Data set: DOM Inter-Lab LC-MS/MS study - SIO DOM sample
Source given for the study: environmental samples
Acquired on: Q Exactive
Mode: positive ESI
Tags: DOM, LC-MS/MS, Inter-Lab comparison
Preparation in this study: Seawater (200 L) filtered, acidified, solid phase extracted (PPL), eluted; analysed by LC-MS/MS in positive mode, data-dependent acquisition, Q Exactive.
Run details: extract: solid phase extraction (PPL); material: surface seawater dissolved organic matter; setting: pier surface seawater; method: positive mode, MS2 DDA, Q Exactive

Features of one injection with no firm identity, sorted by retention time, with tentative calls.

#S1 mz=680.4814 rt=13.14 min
  57.0701 / 10 C4H9+
  327.0782 / 6 C18H16O4P+
  383.1405 / 23 C22H24O4P+
  439.2028 / 52 C26H32O4P+
  495.2653 / 100 C30H40O4P+
  551.3278 / 51 C34H48O4P+
  607.3911 / 48 C38H56O4P+ (C4H11N lost)
  663.4545 / 41 C42H64O4P+ (NH3 lost)
Assignment: [M+NH4]+ of C42H63O4P, probably Tris(2,4-di-tert-butylphenyl)phosphate, CC(C)(C)c1ccc(OP(=O)(Oc2ccc(C(C)(C)C)cc2C(C)(C)C)Oc2ccc(C(C)(C)C)cc2C(C)(C)C)c(C(C)(C)C)c1. Likely class: Organic phosphoric acids and derivatives.
Candidates for C42H63O4P [M+NH4]+, with the chance of each: 84% Tris(2,4-di-tert-butylphenyl)phosphate, CC(C)(C)c1ccc(OP(=O)(Oc2ccc(C(C)(C)C)cc2C(C)(C)C)Oc2ccc(C(C)(C)C)cc2C(C)(C)C)c(C(C)(C)C)c1; 16% other

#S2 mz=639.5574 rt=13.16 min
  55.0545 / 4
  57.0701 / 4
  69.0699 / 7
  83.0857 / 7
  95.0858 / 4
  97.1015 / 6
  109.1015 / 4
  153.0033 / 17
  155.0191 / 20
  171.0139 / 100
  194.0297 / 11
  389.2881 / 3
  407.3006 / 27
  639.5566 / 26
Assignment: By mass alone: 97.1015 C7H13+, 83.0857 C6H11+, 69.0699 C5H9+.

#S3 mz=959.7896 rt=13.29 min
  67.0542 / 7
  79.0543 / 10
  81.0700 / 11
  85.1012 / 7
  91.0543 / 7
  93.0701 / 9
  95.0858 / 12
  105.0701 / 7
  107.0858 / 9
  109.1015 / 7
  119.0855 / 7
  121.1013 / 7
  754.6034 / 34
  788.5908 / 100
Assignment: By mass alone: 119.0855 C9H11+, 109.1015 C8H13+, 107.0858 C8H11+, 105.0701 C8H9+, 95.0858 C7H11+, 93.0701 C7H9+, 91.0543 C7H7+, 85.1012 C6H13+, 81.0700 C6H9+, 79.0543 C6H7+, 67.0542 C5H7+.

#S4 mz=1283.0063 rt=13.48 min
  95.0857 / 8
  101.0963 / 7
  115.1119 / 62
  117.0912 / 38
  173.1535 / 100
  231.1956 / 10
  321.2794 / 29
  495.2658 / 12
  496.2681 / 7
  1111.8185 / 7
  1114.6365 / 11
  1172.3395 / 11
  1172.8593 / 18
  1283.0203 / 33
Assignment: By mass alone: 117.0912 C6H13O2+, 115.1119 C7H15O+, 101.0963 C6H13O+, 95.0857 C7H11+.

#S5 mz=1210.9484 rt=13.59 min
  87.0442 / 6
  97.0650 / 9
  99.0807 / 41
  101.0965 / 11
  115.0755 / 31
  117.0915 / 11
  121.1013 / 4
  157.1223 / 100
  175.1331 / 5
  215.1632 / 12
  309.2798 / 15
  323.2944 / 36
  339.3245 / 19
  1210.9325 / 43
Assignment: By mass alone: 117.0915 C6H13O2+, 115.0755 C6H11O2+, 101.0965 C6H13O+, 99.0807 C6H11O+, 97.0650 C6H9O+, 87.0442 C4H7O2+.

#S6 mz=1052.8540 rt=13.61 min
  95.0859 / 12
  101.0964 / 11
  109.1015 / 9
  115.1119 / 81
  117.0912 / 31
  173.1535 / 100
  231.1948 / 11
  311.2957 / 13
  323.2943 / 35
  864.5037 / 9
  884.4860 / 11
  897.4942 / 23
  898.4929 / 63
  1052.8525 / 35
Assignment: By mass alone: 117.0912 C6H13O2+, 115.1119 C7H15O+, 109.1015 C8H13+, 101.0964 C6H13O+, 95.0859 C7H11+.

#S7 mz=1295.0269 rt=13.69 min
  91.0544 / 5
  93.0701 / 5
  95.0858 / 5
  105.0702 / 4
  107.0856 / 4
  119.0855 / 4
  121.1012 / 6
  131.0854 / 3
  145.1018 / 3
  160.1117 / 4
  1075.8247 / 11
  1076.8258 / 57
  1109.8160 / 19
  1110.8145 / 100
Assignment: By mass alone: 93.0701 C7H9+, 91.0544 C7H7+.

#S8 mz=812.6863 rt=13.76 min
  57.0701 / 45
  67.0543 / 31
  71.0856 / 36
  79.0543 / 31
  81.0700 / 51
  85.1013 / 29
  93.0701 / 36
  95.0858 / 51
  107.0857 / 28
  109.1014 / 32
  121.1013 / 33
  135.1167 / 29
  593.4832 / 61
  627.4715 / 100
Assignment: By mass alone: 135.1167 C10H15+, 109.1014 C8H13+, 107.0857 C8H11+, 95.0858 C7H11+, 93.0701 C7H9+, 85.1013 C6H13+, 81.0700 C6H9+, 79.0543 C6H7+, 71.0856 C5H11+, 67.0543 C5H7+, 57.0701 C4H9+.

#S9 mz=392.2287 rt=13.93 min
  95.0857 / 18 C7H11+
  97.0651 / 100 C6H9O+
  99.0443 / 57 C5H7O2+
  101.0600 / 41 C5H9O2+
  109.0650 / 33 C7H9O+
  111.0444 / 17 C6H7O2+
  111.0808 / 24 C7H11O+
  113.0599 / 63 C6H9O2+
  115.0756 / 42 C6H11O2+
  123.0805 / 42
  125.0597 / 18 C7H9O2+
  149.0233 / 38 C8H5O3+
  150.0268 / 17
  169.0859 / 22 C9H13O3+
Assignment: Best ion formula, uncertain: C18H34NO8+.

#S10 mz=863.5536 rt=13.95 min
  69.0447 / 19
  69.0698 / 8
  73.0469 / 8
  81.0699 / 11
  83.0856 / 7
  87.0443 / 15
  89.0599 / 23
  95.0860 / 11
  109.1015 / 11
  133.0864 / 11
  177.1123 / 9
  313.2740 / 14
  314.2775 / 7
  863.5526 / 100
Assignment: By mass alone: 133.0864 C6H13O3+, 109.1015 C8H13+, 95.0860 C7H11+, 89.0599 C4H9O2+, 87.0443 C4H7O2+, 83.0856 C6H11+, 81.0699 C6H9+, 69.0698 C5H9+, 69.0447 C3H5N2+. Often a marker: 133.0864 (polyethylene glycol unit), 89.0599 (polyethylene glycol unit); isomers are possible.

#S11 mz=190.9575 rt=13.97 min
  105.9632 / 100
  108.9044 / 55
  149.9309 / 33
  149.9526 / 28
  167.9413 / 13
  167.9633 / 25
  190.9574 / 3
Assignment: Likely inorganic or metal-containing ion.

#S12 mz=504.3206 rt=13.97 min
  57.0701 / 23 C4H9+
  71.0855 / 22 C5H11+
  85.1013 / 20 C6H13+
  89.0599 / 100 C4H9O2+
  133.0859 / 38 C6H13O3+
  177.1122 / 10 C8H17O4+
  239.1486 / 18 C10H23O6+
  248.9007 / 14
  264.8726 / 18
  268.9112 / 9
  282.8835 / 13
  407.3365 / 92 C22H47O6+ (H3NO3S lost)
  411.8123 / 23
  440.1531 / 15
Assignment: Best ion formula, uncertain: C22H50NO9S+.
Candidates for C22H46O9S [M+NH4]+, with the chance of each: 35% C12-alkyl-5-ethoxy-sulfate, CCCCCCCCCCCCOCCOCCOCCOCCOCCOS(=O)(=O)O; 65% other

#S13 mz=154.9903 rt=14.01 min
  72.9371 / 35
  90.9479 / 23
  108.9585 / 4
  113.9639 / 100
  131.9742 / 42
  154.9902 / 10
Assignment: Likely inorganic or metal-containing ion.

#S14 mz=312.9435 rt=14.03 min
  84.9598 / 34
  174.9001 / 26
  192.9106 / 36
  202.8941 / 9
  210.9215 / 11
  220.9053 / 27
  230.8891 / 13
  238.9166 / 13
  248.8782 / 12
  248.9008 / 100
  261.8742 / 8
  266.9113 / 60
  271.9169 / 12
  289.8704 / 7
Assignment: Likely inorganic or metal-containing ion.

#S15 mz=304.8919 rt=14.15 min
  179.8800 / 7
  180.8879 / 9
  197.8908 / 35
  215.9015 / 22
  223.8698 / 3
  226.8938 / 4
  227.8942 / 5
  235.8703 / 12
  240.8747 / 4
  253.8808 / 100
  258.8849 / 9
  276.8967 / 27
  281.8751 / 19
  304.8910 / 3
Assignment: Likely inorganic or metal-containing ion.
